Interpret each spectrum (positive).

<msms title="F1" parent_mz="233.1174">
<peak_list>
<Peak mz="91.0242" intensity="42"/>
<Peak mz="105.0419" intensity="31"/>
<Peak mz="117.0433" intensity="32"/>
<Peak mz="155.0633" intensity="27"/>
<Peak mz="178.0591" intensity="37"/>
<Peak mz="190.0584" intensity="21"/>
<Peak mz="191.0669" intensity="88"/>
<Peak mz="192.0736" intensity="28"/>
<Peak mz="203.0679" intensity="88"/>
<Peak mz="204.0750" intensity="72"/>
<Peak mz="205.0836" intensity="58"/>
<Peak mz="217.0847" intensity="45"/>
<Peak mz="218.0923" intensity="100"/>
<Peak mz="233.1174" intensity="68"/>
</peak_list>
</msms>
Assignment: Tentative composition C14H17O3+. The call may need more than this one scan. Much of the strong signal is not assigned to this ion. Retention 25 s.

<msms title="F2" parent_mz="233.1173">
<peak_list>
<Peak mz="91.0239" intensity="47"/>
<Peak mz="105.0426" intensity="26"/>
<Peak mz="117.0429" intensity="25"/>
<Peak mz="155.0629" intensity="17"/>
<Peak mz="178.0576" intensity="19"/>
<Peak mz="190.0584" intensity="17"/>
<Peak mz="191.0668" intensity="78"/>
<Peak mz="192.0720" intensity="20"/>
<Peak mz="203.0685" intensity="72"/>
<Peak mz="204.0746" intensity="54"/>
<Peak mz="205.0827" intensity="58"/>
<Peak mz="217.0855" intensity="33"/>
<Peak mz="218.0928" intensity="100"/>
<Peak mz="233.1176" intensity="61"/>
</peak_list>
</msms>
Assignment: Tentative composition C14H17O3+. The call may need more than this one scan. Much of the strong signal is not assigned to this ion. Retention 26 s.

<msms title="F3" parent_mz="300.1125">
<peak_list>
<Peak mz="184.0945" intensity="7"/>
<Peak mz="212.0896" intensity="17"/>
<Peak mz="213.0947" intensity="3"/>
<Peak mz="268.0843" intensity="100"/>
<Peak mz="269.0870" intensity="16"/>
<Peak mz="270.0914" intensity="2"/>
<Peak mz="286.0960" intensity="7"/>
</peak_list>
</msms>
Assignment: Candidate ion formulas, none certain: C10H22NO7S+, score 0.08. Retention 45 s.

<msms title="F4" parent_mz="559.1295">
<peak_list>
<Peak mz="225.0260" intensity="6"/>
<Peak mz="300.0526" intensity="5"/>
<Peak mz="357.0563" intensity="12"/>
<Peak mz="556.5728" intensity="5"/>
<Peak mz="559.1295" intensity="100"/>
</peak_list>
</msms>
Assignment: Tentative composition C26H25ClN6NaO3S+. This scan alone may not settle the call. (p = 0.74). Retention 301 s.
Candidates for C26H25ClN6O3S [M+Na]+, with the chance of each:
8% N#CCCN(C1CCCC1)S(=O)(=O)c1ccc(Nc2ncc3c(n2)-c2ccc(Cl)cc2NC(=O)C3)cc1
3% [C-]#[N+]CCN(C1CCCC1)S(=O)(=O)c1ccc(Nc2ncc3c(n2)-c2ccc(Cl)cc2NC(=O)C3)cc1
89% not listed

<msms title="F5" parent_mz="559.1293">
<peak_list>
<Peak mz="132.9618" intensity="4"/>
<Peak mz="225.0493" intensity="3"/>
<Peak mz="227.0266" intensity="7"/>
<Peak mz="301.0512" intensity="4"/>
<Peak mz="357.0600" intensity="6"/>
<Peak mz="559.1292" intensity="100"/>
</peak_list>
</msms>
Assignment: Tentative composition C26H25ClN6NaO3S+. This scan alone may not settle the call. (p = 0.72). Retention 304 s.
Fragment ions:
m/z 132.9618 C3H2ClN2S+
m/z 559.1292 C26H25ClN6NaO3S+ precursor
Candidates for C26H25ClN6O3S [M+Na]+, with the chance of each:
8% N#CCCN(C1CCCC1)S(=O)(=O)c1ccc(Nc2ncc3c(n2)-c2ccc(Cl)cc2NC(=O)C3)cc1
3% [C-]#[N+]CCN(C1CCCC1)S(=O)(=O)c1ccc(Nc2ncc3c(n2)-c2ccc(Cl)cc2NC(=O)C3)cc1
89% not listed

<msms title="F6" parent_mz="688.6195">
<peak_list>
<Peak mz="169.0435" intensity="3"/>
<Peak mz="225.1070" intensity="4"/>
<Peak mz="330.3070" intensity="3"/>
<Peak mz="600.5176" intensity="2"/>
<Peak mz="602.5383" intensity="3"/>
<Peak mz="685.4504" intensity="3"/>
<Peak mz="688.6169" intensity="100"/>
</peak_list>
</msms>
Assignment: Likely inorganic or metal-containing ion. This scan alone may not settle the call. (p = 0.78). Retention 306 s.

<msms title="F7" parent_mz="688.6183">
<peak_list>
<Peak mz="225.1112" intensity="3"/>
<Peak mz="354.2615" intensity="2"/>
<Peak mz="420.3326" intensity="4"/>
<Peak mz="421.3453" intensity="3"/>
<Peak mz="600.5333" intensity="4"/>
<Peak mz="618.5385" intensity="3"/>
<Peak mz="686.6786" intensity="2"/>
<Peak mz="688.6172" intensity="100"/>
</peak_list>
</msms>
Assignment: Likely inorganic or metal-containing ion. This scan alone may not settle the call. (p = 0.78). Retention 309 s.

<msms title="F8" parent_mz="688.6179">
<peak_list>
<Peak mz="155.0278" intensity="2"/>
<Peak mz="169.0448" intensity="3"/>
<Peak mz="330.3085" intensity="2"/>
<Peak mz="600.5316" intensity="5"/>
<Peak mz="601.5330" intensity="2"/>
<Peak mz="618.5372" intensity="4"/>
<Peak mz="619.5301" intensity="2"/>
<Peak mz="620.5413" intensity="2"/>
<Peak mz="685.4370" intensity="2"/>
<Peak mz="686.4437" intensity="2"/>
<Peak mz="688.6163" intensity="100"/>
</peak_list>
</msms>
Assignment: Likely inorganic or metal-containing ion. This scan alone may not settle the call. (p = 0.67). Retention 311 s.

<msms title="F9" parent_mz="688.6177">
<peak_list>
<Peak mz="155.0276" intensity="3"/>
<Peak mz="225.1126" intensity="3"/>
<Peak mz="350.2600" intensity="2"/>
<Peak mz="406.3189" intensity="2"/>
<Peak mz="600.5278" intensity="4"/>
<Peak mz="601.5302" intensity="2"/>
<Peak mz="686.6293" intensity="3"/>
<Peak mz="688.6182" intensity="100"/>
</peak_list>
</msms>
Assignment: Likely inorganic or metal-containing ion. This scan alone may not settle the call. (p = 0.78). Retention 312 s.

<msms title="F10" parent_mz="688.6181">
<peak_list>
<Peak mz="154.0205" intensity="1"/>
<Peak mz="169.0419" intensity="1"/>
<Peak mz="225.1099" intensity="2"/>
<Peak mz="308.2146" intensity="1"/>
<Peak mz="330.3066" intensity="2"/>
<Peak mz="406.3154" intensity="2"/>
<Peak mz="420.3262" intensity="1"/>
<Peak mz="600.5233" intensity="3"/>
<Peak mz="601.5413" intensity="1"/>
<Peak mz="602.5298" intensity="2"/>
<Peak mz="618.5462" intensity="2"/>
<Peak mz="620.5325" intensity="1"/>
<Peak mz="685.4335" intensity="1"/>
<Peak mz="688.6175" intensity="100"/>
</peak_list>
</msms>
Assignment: Likely inorganic or metal-containing ion. This scan alone may not settle the call. (p = 0.78). Retention 335 s.

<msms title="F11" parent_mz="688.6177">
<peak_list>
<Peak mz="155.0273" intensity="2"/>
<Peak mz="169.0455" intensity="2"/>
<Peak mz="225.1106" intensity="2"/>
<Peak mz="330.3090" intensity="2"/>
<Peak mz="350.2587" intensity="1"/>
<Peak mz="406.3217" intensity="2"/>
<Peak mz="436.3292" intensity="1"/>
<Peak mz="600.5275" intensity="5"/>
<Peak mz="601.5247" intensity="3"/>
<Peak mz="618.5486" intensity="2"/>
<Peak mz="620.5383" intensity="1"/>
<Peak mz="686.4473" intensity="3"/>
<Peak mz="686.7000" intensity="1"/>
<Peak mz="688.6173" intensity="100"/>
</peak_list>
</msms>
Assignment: Likely inorganic or metal-containing ion. This scan alone may not settle the call. (p = 0.77). Retention 337 s.

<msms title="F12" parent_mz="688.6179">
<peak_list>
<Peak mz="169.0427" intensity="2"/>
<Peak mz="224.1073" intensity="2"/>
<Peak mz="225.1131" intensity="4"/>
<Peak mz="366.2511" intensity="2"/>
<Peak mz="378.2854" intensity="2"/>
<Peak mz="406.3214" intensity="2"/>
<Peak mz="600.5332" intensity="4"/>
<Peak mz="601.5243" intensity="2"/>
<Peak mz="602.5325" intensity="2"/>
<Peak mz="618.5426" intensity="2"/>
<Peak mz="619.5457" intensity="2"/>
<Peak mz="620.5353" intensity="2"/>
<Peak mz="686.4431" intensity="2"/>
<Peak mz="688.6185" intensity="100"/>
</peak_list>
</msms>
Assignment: Likely inorganic or metal-containing ion. This scan alone may not settle the call. (p = 0.78). Retention 338 s.

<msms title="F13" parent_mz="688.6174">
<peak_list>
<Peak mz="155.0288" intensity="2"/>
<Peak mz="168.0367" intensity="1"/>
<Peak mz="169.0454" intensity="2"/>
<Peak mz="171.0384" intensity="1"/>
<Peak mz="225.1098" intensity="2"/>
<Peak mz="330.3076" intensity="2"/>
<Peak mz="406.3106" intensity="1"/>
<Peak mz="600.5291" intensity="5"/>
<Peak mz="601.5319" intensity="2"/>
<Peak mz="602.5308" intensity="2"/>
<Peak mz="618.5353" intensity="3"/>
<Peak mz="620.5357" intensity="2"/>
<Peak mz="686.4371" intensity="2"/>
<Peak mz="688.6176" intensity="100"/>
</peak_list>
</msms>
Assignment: Likely inorganic or metal-containing ion. This scan alone may not settle the call. (p = 0.76). Retention 341 s.

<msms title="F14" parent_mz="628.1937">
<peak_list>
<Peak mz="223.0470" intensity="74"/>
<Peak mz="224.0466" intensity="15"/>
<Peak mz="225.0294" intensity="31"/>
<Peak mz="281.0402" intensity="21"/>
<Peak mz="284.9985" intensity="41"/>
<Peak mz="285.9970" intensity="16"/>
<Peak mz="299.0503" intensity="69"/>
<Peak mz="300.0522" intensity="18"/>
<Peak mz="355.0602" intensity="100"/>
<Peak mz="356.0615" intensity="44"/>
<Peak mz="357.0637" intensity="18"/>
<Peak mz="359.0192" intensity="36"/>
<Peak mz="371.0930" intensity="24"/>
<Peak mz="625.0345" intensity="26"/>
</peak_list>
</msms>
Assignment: Candidate ion formulas, none certain: C33H30N3O10+, score 0.09. Retention 345 s.

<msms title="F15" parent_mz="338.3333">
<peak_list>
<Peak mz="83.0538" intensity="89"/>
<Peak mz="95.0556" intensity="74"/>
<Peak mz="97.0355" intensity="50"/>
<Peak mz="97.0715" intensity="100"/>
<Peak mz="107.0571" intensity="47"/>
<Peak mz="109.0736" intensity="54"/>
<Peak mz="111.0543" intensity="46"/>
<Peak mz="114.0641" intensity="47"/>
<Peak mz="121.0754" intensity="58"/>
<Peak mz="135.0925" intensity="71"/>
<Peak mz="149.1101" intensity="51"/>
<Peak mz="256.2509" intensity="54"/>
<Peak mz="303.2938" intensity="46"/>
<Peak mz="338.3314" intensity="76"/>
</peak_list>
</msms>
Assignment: Fragments with one fitting formula: 121.0754 C7H9N2+. Retention 356 s.

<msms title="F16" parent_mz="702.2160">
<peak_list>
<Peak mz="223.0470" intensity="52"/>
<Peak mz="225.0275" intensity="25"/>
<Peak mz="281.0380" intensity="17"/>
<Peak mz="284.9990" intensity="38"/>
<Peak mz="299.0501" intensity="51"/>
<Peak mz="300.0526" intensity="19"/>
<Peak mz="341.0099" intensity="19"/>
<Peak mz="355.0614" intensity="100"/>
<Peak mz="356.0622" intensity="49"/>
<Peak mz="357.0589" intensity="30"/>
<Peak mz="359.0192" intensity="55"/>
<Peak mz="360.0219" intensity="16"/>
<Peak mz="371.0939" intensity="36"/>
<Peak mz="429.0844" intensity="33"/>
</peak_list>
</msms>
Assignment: Candidate ion formulas, none certain: C32H36N3O15+, score 0.18. Retention 376 s.

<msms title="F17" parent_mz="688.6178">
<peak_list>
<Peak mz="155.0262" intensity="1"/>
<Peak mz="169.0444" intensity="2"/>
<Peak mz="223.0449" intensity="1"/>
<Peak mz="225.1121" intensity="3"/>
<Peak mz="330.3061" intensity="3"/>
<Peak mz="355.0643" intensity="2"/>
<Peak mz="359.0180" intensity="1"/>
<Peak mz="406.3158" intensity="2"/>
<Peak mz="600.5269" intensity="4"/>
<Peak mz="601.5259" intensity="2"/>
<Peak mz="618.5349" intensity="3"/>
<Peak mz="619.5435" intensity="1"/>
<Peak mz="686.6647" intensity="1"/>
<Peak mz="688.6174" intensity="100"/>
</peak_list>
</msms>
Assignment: Likely inorganic or metal-containing ion. This scan alone may not settle the call. (p = 0.74). Retention 378 s.

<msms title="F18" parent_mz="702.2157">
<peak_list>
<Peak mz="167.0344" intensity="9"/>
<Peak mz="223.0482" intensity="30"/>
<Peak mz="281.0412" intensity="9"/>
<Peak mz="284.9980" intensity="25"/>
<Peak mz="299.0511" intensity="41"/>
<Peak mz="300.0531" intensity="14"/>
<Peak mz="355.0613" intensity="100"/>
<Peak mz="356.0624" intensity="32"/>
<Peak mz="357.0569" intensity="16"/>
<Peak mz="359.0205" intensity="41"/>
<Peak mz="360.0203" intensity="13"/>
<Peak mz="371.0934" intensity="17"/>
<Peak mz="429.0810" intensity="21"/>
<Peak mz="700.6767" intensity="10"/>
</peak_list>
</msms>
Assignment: Candidate ion formulas, none certain: C32H36N3O15+, score 0.10. Retention 379 s.

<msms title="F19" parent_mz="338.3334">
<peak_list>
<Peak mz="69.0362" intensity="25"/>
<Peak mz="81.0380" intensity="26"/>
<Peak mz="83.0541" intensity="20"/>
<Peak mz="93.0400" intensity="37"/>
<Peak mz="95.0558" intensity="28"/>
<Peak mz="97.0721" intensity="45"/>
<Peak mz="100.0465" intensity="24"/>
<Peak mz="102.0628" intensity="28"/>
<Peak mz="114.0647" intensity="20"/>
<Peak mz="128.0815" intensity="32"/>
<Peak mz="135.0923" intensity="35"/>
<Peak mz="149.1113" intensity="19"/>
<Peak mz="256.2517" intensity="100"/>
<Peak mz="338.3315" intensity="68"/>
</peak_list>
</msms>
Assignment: Fragments with one fitting formula: 128.0815 C5H10N3O+. Retention 395 s.

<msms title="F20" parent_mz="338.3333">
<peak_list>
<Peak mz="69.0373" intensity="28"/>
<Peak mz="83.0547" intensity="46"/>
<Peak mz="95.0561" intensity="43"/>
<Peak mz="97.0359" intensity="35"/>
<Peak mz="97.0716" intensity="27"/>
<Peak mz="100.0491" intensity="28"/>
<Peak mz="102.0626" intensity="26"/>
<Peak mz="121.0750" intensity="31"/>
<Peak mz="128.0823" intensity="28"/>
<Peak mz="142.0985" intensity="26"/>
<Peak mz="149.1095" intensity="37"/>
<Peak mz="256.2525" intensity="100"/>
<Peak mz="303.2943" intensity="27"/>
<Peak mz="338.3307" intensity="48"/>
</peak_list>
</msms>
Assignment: Not annotated. Retention 397 s.

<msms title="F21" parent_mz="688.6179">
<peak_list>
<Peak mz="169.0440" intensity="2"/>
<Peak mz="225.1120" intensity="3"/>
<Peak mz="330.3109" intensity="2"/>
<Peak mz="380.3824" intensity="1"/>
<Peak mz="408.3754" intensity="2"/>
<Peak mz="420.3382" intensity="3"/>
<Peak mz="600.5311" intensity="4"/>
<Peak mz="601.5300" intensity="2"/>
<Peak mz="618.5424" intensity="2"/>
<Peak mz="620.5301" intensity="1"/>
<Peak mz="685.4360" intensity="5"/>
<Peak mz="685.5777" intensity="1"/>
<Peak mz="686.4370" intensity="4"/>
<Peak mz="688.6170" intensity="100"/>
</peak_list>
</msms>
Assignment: Likely inorganic or metal-containing ion. This scan alone may not settle the call. (p = 0.58). Retention 448 s.

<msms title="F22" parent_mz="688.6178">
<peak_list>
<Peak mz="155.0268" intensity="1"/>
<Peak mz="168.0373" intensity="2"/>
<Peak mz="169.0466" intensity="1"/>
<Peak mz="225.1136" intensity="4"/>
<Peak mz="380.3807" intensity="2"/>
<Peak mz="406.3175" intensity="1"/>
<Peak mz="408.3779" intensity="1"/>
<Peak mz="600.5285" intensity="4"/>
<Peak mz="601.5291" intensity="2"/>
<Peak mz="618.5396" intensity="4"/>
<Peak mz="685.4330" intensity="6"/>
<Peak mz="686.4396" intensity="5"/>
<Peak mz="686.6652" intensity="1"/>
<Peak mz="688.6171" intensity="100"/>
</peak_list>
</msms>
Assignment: Likely inorganic or metal-containing ion. This scan alone may not settle the call. (p = 0.52). Retention 449 s.

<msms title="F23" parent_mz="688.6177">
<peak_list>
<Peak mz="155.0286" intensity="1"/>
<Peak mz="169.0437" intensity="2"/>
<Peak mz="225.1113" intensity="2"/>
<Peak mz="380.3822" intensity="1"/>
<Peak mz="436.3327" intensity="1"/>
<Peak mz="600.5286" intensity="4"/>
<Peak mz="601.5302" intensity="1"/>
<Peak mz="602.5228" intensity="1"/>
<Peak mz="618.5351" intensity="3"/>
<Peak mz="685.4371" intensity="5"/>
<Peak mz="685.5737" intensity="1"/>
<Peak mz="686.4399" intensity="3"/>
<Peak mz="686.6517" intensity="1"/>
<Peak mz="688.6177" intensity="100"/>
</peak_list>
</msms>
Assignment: Likely inorganic or metal-containing ion. This scan alone may not settle the call. (p = 0.50). Retention 451 s.

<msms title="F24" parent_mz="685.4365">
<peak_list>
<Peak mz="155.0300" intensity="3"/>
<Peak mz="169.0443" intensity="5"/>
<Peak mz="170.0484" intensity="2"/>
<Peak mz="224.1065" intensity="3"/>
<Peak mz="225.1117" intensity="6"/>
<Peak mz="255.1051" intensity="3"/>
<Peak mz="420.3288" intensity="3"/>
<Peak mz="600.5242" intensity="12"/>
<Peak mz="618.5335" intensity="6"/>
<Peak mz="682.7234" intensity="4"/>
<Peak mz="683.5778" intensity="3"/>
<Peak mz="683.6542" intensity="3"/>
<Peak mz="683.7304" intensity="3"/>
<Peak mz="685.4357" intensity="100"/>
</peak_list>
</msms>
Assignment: Composition C42H63NaO4P+; not identified further. This ion alone may not settle the call. Retention 474 s.

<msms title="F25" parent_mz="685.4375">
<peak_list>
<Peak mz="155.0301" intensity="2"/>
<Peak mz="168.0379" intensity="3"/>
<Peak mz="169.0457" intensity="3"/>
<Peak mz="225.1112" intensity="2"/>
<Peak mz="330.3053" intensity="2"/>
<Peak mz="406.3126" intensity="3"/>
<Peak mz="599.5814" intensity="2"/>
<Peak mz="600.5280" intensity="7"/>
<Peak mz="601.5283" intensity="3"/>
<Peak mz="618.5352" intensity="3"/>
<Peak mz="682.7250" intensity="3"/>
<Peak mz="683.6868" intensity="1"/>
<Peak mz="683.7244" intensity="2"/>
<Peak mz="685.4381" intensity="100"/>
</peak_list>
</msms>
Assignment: Composition C42H63NaO4P+; not identified further. This ion alone may not settle the call. Retention 475 s.

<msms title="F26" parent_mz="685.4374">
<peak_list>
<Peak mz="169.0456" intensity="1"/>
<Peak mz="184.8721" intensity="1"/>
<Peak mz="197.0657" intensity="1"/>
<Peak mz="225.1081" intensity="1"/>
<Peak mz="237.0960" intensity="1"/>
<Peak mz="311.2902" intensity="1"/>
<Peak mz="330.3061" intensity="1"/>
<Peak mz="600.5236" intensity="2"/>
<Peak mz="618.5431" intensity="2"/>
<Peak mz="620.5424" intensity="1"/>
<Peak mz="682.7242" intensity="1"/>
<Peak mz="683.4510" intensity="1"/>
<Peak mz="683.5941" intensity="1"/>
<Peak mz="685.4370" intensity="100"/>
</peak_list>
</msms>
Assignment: Composition C42H63NaO4P+; not identified further. This ion alone may not settle the call. Retention 477 s.

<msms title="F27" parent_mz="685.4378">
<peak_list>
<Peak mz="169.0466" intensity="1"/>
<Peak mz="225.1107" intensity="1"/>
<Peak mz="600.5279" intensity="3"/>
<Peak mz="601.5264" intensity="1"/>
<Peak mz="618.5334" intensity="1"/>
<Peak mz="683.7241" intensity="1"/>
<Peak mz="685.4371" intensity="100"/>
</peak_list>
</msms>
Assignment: Composition C42H63NaO4P+; not identified further. This ion alone may not settle the call. Retention 479 s.

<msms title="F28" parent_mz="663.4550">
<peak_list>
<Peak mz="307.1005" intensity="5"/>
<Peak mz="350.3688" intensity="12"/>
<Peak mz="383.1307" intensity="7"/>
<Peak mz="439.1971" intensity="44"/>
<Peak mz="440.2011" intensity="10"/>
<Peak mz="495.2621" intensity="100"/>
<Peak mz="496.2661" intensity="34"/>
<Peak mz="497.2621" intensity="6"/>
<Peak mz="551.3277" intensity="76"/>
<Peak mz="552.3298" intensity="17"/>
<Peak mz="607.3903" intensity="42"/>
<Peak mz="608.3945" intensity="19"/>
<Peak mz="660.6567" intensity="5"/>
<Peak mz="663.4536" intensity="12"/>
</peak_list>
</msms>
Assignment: Composition C42H64O4P+; not identified further. This scan alone may not settle the call. Retention 482 s.

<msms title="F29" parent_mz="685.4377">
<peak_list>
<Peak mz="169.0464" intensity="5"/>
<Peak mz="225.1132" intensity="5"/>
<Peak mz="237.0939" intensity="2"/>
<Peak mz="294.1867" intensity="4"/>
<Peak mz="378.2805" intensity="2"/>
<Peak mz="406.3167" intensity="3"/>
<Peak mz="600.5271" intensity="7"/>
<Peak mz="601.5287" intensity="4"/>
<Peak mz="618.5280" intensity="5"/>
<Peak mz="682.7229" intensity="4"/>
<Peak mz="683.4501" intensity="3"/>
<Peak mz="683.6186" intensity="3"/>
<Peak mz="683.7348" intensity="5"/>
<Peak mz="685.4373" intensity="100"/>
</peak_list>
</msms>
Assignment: Composition C42H63NaO4P+; not identified further. This ion alone may not settle the call. Retention 510 s.

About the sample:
Acquired on: impact HD
This injection: run type: pooled QC
Project: Moorena bouillonii extracts
MassIVE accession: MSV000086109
